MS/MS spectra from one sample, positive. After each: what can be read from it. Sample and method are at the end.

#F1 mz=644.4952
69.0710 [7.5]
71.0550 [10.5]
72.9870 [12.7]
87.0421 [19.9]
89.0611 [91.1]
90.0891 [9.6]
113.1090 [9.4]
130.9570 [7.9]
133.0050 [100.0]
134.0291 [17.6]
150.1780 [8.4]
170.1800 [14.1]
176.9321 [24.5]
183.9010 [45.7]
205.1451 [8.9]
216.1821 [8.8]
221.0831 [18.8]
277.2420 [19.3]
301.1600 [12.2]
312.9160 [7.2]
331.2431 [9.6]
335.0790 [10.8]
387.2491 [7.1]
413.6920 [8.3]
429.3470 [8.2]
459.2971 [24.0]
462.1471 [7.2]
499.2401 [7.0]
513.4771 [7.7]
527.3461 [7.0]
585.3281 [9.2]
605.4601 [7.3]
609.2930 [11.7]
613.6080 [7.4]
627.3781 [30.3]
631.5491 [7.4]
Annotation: Tentative composition C32H70NO11+. A better scan would help confirm this. Some main peaks are unassigned, so the spectrum may be mixed. Eluted at 15.7 min.

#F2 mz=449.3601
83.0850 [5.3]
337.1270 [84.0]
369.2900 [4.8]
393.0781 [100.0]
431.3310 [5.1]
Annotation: Ion formula C26H50NaO4+; adduct and structure open. Another ion of the same compound would help confirm this. Eluted at 15.7 min.

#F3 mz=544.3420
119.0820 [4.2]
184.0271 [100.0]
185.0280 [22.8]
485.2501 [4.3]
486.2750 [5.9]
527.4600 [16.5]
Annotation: Tentative composition C28H51NO7P+. A better scan would help confirm this. Confidence 0.76. Eluted at 15.7 min.
Assigned peaks: 184.0271 = C8H9O3P+•

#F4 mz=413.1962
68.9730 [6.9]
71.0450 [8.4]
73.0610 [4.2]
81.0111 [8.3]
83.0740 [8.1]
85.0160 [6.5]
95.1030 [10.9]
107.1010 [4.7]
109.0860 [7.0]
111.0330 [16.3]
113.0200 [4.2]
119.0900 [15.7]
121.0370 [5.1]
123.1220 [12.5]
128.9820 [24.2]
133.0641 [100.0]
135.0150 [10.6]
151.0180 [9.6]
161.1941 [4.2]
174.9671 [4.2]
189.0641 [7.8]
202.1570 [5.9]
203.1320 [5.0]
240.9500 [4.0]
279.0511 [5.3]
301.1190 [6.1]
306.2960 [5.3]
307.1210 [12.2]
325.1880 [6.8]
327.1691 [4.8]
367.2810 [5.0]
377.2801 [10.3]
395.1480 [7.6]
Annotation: Tentative composition C24H29O6+. Confidence 0.55. Eluted at 15.7 min.
Assigned peaks: 128.9820 = C4HO5+; 133.0641 = C9H9O+

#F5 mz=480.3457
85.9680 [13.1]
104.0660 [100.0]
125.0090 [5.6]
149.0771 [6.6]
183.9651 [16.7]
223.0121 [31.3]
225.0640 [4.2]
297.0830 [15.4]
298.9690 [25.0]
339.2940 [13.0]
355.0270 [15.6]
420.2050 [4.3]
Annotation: Tentative composition C24H51NO6P+. A better scan would help confirm this. Some main peaks are unassigned, so the spectrum may be mixed. Eluted at 15.7 min.

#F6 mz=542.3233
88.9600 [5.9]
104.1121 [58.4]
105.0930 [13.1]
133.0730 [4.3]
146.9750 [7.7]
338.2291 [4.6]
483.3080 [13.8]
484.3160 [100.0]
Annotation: Tentative composition C26H50NNaO7P+. A better scan would help confirm this. Confidence 0.68. Eluted at 15.7 min.
Assigned peaks: 338.2291 = C17H33NNaO4+

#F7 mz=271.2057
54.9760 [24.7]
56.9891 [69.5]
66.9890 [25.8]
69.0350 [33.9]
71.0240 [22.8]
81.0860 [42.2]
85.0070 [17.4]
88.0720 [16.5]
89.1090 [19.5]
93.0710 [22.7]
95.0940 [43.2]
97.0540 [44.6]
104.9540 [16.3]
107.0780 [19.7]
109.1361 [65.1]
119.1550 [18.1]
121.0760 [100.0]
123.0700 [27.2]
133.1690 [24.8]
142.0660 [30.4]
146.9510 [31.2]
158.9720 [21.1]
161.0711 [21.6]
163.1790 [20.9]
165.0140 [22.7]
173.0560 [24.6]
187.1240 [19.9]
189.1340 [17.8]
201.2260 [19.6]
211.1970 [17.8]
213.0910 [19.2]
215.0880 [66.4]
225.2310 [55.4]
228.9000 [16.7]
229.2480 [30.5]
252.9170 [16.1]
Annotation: Not annotated. Eluted at 15.7 min.

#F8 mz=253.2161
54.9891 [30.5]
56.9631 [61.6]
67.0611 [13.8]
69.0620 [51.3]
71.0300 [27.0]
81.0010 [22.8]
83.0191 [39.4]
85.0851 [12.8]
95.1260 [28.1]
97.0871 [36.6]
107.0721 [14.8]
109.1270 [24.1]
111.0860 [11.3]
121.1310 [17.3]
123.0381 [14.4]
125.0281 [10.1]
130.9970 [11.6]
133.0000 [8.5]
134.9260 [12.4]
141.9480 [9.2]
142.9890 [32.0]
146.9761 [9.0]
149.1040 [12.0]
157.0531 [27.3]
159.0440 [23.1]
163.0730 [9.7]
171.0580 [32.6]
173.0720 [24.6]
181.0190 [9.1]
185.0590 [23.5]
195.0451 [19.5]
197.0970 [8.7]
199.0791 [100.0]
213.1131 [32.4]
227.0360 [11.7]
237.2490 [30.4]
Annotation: Tentative composition C16H29O2+. Some main peaks are unassigned, so the spectrum may be mixed. Eluted at 15.7 min.

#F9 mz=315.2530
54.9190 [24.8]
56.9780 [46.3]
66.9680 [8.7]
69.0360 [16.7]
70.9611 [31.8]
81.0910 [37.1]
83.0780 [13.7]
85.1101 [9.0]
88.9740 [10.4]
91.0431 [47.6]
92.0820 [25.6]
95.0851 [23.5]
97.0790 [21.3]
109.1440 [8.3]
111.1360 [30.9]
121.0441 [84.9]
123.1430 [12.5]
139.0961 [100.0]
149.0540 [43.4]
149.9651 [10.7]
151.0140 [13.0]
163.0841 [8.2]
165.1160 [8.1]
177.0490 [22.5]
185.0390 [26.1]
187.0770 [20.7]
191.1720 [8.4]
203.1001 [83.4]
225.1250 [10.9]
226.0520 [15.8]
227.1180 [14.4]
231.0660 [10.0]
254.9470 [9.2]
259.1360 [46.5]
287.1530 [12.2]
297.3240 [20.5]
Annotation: Tentative composition C18H35O4+. A better scan would help confirm this. Some main peaks are unassigned, so the spectrum may be mixed. Eluted at 15.7 min.

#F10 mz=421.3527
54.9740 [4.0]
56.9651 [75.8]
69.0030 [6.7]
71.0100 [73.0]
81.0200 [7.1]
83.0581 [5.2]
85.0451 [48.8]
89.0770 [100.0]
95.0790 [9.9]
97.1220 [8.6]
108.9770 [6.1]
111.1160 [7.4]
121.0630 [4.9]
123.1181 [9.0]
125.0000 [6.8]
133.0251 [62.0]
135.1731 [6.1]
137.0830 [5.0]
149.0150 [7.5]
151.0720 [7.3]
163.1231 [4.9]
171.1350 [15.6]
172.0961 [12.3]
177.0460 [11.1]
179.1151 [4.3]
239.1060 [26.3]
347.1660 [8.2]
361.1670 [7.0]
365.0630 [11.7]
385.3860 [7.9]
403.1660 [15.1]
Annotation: Unknown. Eluted at 15.7 min.

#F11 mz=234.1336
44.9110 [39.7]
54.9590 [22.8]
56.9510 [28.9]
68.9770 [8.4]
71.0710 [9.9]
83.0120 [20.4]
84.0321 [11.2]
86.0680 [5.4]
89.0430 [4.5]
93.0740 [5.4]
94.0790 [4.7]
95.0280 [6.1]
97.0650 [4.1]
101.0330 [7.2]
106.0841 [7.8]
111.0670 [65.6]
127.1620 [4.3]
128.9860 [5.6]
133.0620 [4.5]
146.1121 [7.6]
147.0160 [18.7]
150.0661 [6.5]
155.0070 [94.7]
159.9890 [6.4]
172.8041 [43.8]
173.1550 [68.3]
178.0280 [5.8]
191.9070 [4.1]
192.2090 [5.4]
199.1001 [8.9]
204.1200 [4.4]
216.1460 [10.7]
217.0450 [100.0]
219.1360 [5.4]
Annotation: Tentative composition C10H20NO5+. Some main peaks are unassigned, so the spectrum may be mixed. Eluted at 15.7 min.

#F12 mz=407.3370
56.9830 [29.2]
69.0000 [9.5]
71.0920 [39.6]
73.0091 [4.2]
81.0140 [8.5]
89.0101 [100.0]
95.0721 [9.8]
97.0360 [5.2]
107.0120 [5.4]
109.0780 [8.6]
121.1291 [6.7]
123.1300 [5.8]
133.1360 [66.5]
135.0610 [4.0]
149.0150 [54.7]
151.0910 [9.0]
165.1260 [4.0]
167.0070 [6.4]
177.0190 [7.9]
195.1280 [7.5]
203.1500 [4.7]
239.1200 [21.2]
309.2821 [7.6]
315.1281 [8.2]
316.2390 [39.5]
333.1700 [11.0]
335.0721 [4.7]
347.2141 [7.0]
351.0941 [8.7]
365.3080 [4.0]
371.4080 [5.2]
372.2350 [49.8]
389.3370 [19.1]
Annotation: Ion formula C22H47O6+; adduct and structure open. A better scan would help confirm this. Some main peaks are unassigned, so the spectrum may be mixed. Eluted at 15.7 min.

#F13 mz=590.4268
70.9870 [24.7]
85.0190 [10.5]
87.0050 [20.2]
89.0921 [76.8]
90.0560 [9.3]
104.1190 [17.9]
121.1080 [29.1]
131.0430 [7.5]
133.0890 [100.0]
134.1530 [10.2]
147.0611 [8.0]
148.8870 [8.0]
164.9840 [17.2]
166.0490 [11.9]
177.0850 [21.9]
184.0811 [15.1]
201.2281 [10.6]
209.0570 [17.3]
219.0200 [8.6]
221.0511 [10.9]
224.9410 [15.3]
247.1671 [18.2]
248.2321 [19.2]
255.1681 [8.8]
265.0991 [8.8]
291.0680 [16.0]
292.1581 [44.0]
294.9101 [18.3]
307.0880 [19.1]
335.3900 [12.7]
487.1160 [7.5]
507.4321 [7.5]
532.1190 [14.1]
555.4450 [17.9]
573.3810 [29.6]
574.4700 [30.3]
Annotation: Ion formula C31H60NO9+; adduct and structure open. A better scan would help confirm this. Some main peaks are unassigned, so the spectrum may be mixed. Eluted at 15.7 min.

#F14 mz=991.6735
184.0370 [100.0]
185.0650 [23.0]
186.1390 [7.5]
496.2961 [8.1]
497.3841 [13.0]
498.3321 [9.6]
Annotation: Tentative composition C48H101N2O14P2+. Another ion of the same compound would help confirm this. Confidence 0.85. Eluted at 15.7 min.
Assigned peaks: 184.0370 = C4H11NO5P+; 185.0650 = C5H13O7+; 496.2961 = C30H43NO3P+; 498.3321 = C27H49NO5P+

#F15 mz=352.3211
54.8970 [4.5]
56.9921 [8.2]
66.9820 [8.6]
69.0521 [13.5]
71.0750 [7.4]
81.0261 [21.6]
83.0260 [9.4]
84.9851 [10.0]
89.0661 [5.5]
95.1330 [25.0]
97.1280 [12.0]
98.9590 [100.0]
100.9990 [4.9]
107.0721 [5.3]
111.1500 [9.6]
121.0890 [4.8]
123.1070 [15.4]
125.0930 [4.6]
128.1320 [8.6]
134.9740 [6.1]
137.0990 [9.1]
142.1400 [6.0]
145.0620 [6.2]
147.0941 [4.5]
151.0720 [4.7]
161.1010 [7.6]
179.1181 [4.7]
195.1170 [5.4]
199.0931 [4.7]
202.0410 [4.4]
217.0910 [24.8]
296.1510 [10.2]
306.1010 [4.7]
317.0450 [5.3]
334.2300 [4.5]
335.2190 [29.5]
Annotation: Ion formula C22H42NO2+; adduct and structure open. A better scan would help confirm this. Some main peaks are unassigned, so the spectrum may be mixed. Eluted at 15.7 min.

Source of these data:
Source: Homo sapiens
Mass spectrometer: Orbitrap Eclipse
Method: MS/MS in quadrupole linear ion trap
Material: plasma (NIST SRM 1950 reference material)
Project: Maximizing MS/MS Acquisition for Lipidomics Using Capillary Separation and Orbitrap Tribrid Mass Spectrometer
Tags: lipidomics, nanoLC, tribrid instrument
